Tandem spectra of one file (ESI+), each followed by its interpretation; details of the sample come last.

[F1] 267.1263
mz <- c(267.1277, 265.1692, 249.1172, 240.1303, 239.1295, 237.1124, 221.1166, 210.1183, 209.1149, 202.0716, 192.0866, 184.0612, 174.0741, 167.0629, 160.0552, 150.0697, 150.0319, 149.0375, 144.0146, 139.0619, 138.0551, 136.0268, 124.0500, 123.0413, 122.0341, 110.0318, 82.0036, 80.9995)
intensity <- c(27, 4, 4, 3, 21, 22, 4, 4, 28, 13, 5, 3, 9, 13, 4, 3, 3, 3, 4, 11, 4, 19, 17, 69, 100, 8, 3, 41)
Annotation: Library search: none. No confident formula. By mass alone: 139.0619 C5H7N4O+, 124.0500 C5H6N3O+. It comes off at 0.3 min.

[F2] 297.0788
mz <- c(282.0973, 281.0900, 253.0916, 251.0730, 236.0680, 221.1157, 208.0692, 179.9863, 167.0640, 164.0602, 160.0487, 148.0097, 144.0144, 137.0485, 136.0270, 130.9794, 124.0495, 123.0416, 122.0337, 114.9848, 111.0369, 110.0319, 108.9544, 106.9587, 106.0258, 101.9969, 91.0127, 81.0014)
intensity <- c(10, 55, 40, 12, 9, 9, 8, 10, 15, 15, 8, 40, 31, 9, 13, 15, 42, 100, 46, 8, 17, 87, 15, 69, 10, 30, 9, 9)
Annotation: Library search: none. No confident formula. Losses from the precursor: CH2O2 to 251.0730. It comes off at 1.0 min.

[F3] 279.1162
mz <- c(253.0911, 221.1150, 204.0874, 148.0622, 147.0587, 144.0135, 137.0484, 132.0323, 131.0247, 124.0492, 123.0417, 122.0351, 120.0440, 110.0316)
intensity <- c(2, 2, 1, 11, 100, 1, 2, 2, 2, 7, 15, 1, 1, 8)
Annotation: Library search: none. Formula candidates: C14H19N2O2S+, score 0.11. It comes off at 2.2 min.

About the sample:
Sample origin: Pseudo-nitzschia multistriata
Acquired on: impact HD
Extract: methanol; C18 solid phase extraction
Material: culture supernatant (exometabolome)
Title: Pseudo-nitzschia multistriata
Tags: Pseudo-nitzschia, Natural Products, Endometabolome, Exometabolome
